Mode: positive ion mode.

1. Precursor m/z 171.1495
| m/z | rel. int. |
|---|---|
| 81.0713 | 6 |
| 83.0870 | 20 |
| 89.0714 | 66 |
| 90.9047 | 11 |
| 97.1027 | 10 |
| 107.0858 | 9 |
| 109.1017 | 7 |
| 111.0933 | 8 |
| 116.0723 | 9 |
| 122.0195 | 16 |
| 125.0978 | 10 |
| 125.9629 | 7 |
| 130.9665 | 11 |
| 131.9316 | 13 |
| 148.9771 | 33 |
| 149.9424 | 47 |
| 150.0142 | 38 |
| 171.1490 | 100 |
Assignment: C9H19N2O+; most likely C9H18N2O as [M+H]+. No structure assigned. tR 203 s.

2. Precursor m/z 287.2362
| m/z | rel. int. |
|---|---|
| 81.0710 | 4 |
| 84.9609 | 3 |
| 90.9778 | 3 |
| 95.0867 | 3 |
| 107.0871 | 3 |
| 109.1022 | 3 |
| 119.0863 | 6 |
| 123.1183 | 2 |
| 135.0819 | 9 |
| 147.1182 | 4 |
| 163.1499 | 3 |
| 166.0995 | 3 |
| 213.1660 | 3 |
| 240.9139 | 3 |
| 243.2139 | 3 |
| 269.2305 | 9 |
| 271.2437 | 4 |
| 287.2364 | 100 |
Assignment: Composition C20H31O+; not identified further. tR 205 s.

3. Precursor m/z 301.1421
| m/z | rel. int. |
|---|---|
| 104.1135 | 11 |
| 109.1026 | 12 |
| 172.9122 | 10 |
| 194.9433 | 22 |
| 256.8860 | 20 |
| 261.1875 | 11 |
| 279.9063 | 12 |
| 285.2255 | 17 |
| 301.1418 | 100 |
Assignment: Best ion formula, uncertain: C16H22NaO4+. This ion alone may not settle the call. tR 205 s.

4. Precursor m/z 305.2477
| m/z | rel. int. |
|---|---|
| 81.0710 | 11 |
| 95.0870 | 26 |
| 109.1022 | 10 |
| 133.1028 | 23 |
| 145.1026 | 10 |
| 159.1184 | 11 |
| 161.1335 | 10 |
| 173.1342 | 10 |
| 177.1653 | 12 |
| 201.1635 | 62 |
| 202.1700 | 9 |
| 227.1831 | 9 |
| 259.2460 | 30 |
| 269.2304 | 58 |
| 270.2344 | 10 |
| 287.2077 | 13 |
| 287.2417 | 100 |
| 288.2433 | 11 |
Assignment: Small ions: 161.1335 C12H17+, 109.1022 C8H13+. tR 206 s.

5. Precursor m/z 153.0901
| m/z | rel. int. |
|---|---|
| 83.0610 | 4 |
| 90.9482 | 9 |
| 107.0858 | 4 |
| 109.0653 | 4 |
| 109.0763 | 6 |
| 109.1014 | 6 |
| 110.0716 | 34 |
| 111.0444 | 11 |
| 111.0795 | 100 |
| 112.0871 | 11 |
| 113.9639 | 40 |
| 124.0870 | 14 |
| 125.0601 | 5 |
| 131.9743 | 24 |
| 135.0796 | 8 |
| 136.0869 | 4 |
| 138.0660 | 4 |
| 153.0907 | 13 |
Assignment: Mass differences fit C2H2O to 111.0795, C3H6 to 111.0444. Small ions: 125.0601 C7H9O2+, 124.0870 C6H10N3+, 112.0871 C5H10N3+, 111.0444 C6H7O2+, 110.0716 C5H8N3+, 109.1014 C8H13+, 109.0763 C6H9N2+. Commonly read as 110.0716 (histidine immonium), though other structures fit. tR 206 s.

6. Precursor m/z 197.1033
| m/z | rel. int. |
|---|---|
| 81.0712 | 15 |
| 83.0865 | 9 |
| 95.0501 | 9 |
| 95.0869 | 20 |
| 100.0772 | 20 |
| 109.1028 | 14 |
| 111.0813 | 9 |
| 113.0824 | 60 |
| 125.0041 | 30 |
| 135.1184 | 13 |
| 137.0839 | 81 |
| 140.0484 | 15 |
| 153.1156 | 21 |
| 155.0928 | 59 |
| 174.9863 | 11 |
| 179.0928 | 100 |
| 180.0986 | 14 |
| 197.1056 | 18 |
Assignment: C8H13N4O2+; most likely C8H12N4O2 as [M+H]+. No structure assigned. tR 206 s.

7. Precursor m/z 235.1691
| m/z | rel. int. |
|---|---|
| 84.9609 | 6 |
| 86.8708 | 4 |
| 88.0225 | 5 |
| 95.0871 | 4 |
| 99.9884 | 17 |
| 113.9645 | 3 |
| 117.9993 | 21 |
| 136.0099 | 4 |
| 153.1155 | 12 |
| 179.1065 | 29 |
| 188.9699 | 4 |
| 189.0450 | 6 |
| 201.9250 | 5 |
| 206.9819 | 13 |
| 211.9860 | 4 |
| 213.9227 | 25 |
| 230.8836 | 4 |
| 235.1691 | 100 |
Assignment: Best ion formula, uncertain: C15H23O2+. This spectrum alone may not be enough to confirm it. tR 207 s.

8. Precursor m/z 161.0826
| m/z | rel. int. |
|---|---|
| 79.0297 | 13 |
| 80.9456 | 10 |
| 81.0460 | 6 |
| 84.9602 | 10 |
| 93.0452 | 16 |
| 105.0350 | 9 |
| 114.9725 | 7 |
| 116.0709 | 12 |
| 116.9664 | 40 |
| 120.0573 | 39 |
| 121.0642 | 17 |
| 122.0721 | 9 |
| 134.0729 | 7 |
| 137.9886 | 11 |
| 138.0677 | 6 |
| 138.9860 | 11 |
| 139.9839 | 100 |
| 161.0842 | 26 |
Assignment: Composition C8H9N4+; not identified further. May be an in-source fragment. Some main peaks are unassigned, so the spectrum may be mixed. tR 208 s.

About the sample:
Mass spectrometer: Q Exactive
Study design: Swabs from human lips, tongue and teeth were profiled by LC-MS/MS to build a 3D spatial map of mouth metabolites.
Preparation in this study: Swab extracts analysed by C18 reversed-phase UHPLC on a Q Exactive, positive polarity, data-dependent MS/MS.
Method: C18 RP-UHPLC, Q Exactive, positive mode
Run type: standard
Project: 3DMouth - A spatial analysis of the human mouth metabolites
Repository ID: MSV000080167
